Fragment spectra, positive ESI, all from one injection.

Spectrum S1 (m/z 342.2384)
(86.097, 1000) <C5H12N+>
(116.071, 572) <C5H10NO2+>
(199.180, 344) <C11H23N2O+>
(227.175, 286) <C12H23N2O2+>
(70.066, 93) <C4H8N+>
(229.153, 32)
ID: Tentatively Ile-Ile-Pro, CCC(C)C(N)C(=O)NC(C(=O)N1CCCC1C(=O)O)C(C)CC or a related isomer (C17H31N3O4, [M+H]+). It comes off at 4.5 min.
Structure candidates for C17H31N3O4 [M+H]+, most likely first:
- Ile-Ile-Pro, CCC(C)C(N)C(=O)NC(C(=O)N1CCCC1C(=O)O)C(C)CC 0.25
- Ile-Leu-Pro, CCC(C)C(N)C(=O)NC(CC(C)C)C(=O)N1CCCC1C(=O)O 0.08
- Leu-Ile-Pro, CCC(C)C(NC(=O)C(N)CC(C)C)C(=O)N1CCCC1C(=O)O 0.05
- Leu-Leu-Pro, CC(C)CC(N)C(=O)NC(CC(C)C)C(=O)N1CCCC1C(=O)O 0.05
- not listed 0.57

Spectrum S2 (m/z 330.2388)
(72.081, 1000) <C4H10N+>
(199.144, 717) <C10H19N2O2+>
(171.149, 704) <C9H19N2O+>
(86.097, 250) <C5H12N+>
(231.170, 123) <C11H23N2O3+ (C5H9NO lost)>
(132.102, 80) <C6H14NO2+>
(128.107, 66) <C7H14NO+>
(330.240, 39) <precursor>
(120.081, 38)
ID: Likely formula C16H31N3O4 ([M+H]+, ion C16H32N3O4+). It comes off at 4.7 min.
Structure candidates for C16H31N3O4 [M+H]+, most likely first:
- Val-Val-Leu, CC(C)CC(NC(=O)C(NC(=O)C(N)C(C)C)C(C)C)C(=O)O 0.29
- Val-Val-Ile, CCC(C)C(NC(=O)C(NC(=O)C(N)C(C)C)C(C)C)C(=O)O 0.18
- not listed 0.53

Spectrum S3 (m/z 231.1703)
(86.097, 1000) <C5H12N+>
(72.081, 629) <C4H10N+>
(231.171, 206) <precursor>
(69.070, 45) <C5H9+>
(120.081, 44) <C8H10N+>
ID: Tentatively ValylIsoleucine, CCC(C)C(NC(=O)C(N)C(C)C)C(=O)O or a related isomer (C11H22N2O3, [M+H]+). Class: Carboxylic acids and derivatives. It comes off at 4.9 min.

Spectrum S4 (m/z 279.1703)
(86.097, 1000) <C5H12N+>
(120.081, 274) <C8H10N+>
(279.170, 138) <precursor>
(166.086, 87) <C9H12NO2+>
(69.070, 48) <C5H9+>
(129.103, 21)
(103.054, 21)
ID: Likely H-Leu-Phe-OH, CC(C)CC(N)C(=O)NC(Cc1ccccc1)C(=O)O or a close isomer (C15H22N2O3, [M+H]+). It comes off at 4.9 min.
Structure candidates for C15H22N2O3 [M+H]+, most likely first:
- H-Leu-Phe-OH, CC(C)CC(N)C(=O)NC(Cc1ccccc1)C(=O)O 0.35
- H-Ile-Phe, CCC(C)C(N)C(=O)NC(Cc1ccccc1)C(=O)O 0.06
- not listed 0.59

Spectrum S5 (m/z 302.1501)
(159.091, 1000) <C10H11N2+>
(70.065, 407) <C4H8N+>
(132.081, 401) <C9H10N+>
(285.124, 397) <C16H17N2O3+ (NH3 lost)>
(302.149, 378) <precursor>
(86.097, 185) <C5H12N+>
(128.071, 165) <C6H10NO2+>
(170.060, 149) <C11H8NO+>
(114.055, 129) <C5H8NO2+>
(116.071, 125) <C5H10NO2+>
(142.065, 96) <C10H8N+>
(144.081, 96) <C10H10N+>
(254.118, 55)
(120.080, 51) <C8H10N+>
(82.065, 49) <C5H8N+>
(188.071, 48) <C11H10NO2+>
(205.097, 44) <C11H13N2O2+ (C5H7NO lost)>
(107.049, 31)
ID: Likely trp-pro, NC(Cc1c[nH]c2ccccc12)C(=O)N1CCCC1C(=O)O or a close isomer (C16H19N3O3, [M+H]+). It comes off at 4.9 min.
Structure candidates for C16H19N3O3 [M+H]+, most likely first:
- trp-pro, NC(Cc1c[nH]c2ccccc12)C(=O)N1CCCC1C(=O)O 0.81
- not listed 0.19

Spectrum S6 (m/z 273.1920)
(273.192, 1000) <precursor>
(154.122, 649) <C9H16NO+>
(128.082, 496) <C5H10N3O+>
(98.060, 449) <C5H8NO+>
(214.144, 414) <C11H20NO3+ (CH5N3 lost)>
(86.060, 294) <C4H8NO+>
(112.075, 73) <C6H10NO+>
(72.080, 46) <C4H10N+>
ID: Likely formula C12H24N4O3 ([M+H]+, ion C12H25N4O3+). It comes off at 5.1 min.
Structure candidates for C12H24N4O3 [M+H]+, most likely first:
- COC(=O)C(CC(C)C)NC(=O)CCCN=C(N)N (in silico) 0.15
- not listed 0.85

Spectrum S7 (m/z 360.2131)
(86.097, 1000) <C5H12N+>
(201.124, 349) <C9H17N2O3+>
(229.118, 269) <C10H17N2O4+>
(172.112, 176) <C12H14N+>
(141.102, 157) <C7H13N2O+>
(166.086, 109) <C9H12NO2+>
(212.091, 95) <C10H14NO4+>
(128.071, 81) <C6H10NO2+>
(132.102, 77) <C6H14NO2+>
(246.146, 69) <C10H20N3O4+>
(82.065, 68) <C5H8N+>
(88.039, 63) <C3H6NO2+>
(84.082, 61) <C5H10N+>
(72.081, 44) <C4H10N+>
(110.071, 41) <C5H8N3+>
(98.024, 34)
ID: Tentatively Leu-Asp-Ile, CCC(C)C(NC(=O)C(CC(=O)O)NC(=O)C(N)CC(C)C)C(=O)O or a related isomer (C16H29N3O6, [M+H]+). It comes off at 5.2 min.
Structure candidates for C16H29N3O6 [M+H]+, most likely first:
- Ile-Asp-Ile, CCC(C)C(N)C(=O)NC(CC(=O)O)C(=O)NC(C(=O)O)C(C)CC 0.13
- Leu-Asp-Ile, CCC(C)C(NC(=O)C(CC(=O)O)NC(=O)C(N)CC(C)C)C(=O)O 0.08
- Ile-Asp-Leu, CCC(C)C(N)C(=O)NC(CC(=O)O)C(=O)NC(CC(C)C)C(=O)O 0.06
- Leu-Asp-Leu, CC(C)CC(N)C(=O)NC(CC(=O)O)C(=O)NC(CC(C)C)C(=O)O 0.06
- not listed 0.67

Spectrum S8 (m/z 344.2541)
(86.097, 1000) <C5H12N+>
(213.160, 401) <C11H21N2O2+>
(185.165, 378) <C10H21N2O+>
(72.081, 243) <C4H10N+>
(187.143, 87) <C9H19N2O2+>
(215.139, 79) <C10H19N2O3+>
(245.186, 47) <C12H25N2O3+ (C5H9NO lost)>
(116.072, 36)
(129.102, 35)
(344.254, 31) <precursor>
(74.060, 27)
ID: Tentatively Val-Leu-Ile, CCC(C)C(NC(=O)C(CC(C)C)NC(=O)C(N)C(C)C)C(=O)O or a related isomer (C17H33N3O4, [M+H]+). Class: Polypeptides. It comes off at 5.3 min.
Structure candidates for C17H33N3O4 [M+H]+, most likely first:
- Val-Ile-Ile, CCC(C)C(NC(=O)C(NC(=O)C(N)C(C)C)C(C)CC)C(=O)O 0.06
- Val-Ile-Leu, CCC(C)C(NC(=O)C(N)C(C)C)C(=O)NC(CC(C)C)C(=O)O 0.04
- Val-Leu-Ile, CCC(C)C(NC(=O)C(CC(C)C)NC(=O)C(N)C(C)C)C(=O)O 0.03
- not listed 0.87

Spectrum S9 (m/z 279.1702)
(120.081, 1000) <C8H10N+>
(86.097, 976) <C5H12N+>
(279.171, 211) <precursor>
(166.086, 146) <C9H12NO2+>
(121.084, 101)
(70.066, 36)
ID: Likely H-Leu-Phe-OH, CC(C)CC(N)C(=O)NC(Cc1ccccc1)C(=O)O or a close isomer (C15H22N2O3, [M+H]+). It comes off at 5.4 min.
Structure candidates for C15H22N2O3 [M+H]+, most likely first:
- H-Leu-Phe-OH, CC(C)CC(N)C(=O)NC(Cc1ccccc1)C(=O)O 0.26
- H-Ile-Phe, CCC(C)C(N)C(=O)NC(Cc1ccccc1)C(=O)O 0.06
- not listed 0.68

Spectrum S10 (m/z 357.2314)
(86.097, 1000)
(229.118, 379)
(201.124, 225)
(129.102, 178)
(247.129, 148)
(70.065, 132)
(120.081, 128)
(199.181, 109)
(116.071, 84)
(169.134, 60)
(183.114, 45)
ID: Low-mass fragments fit 120.081 C8H10N+, 116.071 C5H10NO2+, 86.097 C5H12N+, 70.065 C4H8N+. No formula scored well. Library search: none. It comes off at 5.4 min.

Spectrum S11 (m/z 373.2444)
(86.097, 1000) <C5H12N+>
(242.150, 525) <C11H20N3O3+>
(132.102, 160) <C6H14NO2+>
(84.045, 152) <C4H6NO+>
(197.129, 146) <C10H17N2O2+>
(373.246, 125) <precursor>
(131.118, 111) <C6H15N2O+>
(260.161, 110) <C11H22N3O4+>
(140.107, 91) <C8H14NO+>
(215.139, 68) <C10H19N2O3+>
(101.071, 47) <C4H9N2O+>
(166.087, 42) <C9H12NO2+>
(356.218, 37)
(128.071, 35)
(70.065, 33)
(120.081, 26)
(200.128, 21)
ID: Tentatively Gln-Leu-Ile, CCC(C)C(NC(=O)C(CC(C)C)NC(=O)C(N)CCC(N)=O)C(=O)O or a related isomer (C17H32N4O5, [M+H]+). It comes off at 5.4 min.

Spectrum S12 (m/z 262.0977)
(262.098, 1000) <precursor>
(217.076, 410) <C15H9N2+ (CH3NO lost)>
(219.092, 126) <C15H11N2+ (HNCO lost)>
(86.096, 67)
(120.081, 63)
(72.081, 47)
(235.086, 39) <C15H11N2O+ (HCN lost)>
ID: [M+H]+ of C16H11N3O; best candidate, uncertain: 10H-indolo[3,2-b]quinoline-11-carboxamide, NC(=O)c1c2ccccc2nc2c1[nH]c1ccccc12. It comes off at 5.6 min.
Structure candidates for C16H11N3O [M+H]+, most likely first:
- 10H-indolo[3,2-b]quinoline-11-carboxamide, NC(=O)c1c2ccccc2nc2c1[nH]c1ccccc12 0.62
- not listed 0.38

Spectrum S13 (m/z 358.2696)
(86.097, 1000) <C5H12N+>
(199.180, 448) <C11H23N2O+>
(227.176, 420) <C12H23N2O2+>
(245.186, 84) <C12H25N2O3+>
(87.100, 60)
(358.270, 41) <precursor>
(69.070, 24)
(132.102, 20)
ID: Likely formula C18H35N3O4 ([M+H]+, ion C18H36N3O4+). It comes off at 6.1 min.
Structure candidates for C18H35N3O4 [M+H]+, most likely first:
- Leu-leu-leu, CC(C)CC(N)C(=O)NC(CC(C)C)C(=O)NC(CC(C)C)C(=O)O 0.15
- Ile-Ile-Ile, CCC(C)C(N)C(=O)NC(C(=O)NC(C(=O)O)C(C)CC)C(C)CC 0.04
- not listed 0.81

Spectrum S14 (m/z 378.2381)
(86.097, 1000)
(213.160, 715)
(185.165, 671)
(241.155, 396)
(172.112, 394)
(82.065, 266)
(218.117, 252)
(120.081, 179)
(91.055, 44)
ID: Candidate ion formulas, none certain: C20H32N3O4+ 0.69. If right, neutral C20H31N3O4, [M+H]+. Assuming C20H32N3O4+: assigned ions: 241.155 C12H21N2O3+, 218.117 C13H16NO2+, 213.160 C11H21N2O2+, 185.165 C10H21N2O+, 172.112 C12H14N+, 120.081 C8H10N+, 91.055 C7H7+, 86.097 C5H12N+, 82.065 C5H8N+. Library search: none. It comes off at 6.1 min.

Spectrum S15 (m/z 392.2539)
(86.097, 1000) <C5H12N+>
(199.180, 593) <C11H23N2O+>
(227.175, 588) <C12H23N2O2+>
(120.081, 153) <C8H10N+>
(279.170, 84) <C15H23N2O3+>
(72.081, 49) <C4H10N+>
ID: Tentatively Leu-Leu-Phe, CC(C)CC(N)C(=O)NC(CC(C)C)C(=O)NC(Cc1ccccc1)C(=O)O or a related isomer (C21H33N3O4, [M+H]+). It comes off at 6.5 min.
Structure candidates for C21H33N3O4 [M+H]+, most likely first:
- Leu-Leu-Phe, CC(C)CC(N)C(=O)NC(CC(C)C)C(=O)NC(Cc1ccccc1)C(=O)O 0.21
- Ile-Leu-Phe, CCC(C)C(N)C(=O)NC(CC(C)C)C(=O)NC(Cc1ccccc1)C(=O)O 0.05
- Leu-Ile-Phe, CCC(C)C(NC(=O)C(N)CC(C)C)C(=O)NC(Cc1ccccc1)C(=O)O 0.05
- Ile-Ile-Phe, CCC(C)C(N)C(=O)NC(C(=O)NC(Cc1ccccc1)C(=O)O)C(C)CC 0.04
- not listed 0.65

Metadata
Source: Pseudoalteromonas
Instrument: impact II
Study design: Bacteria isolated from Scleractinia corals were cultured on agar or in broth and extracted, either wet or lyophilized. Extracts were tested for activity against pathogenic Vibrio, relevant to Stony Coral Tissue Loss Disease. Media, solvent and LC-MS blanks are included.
Extract: Wet
Strain: DL2-H1
Medium: agar
Project: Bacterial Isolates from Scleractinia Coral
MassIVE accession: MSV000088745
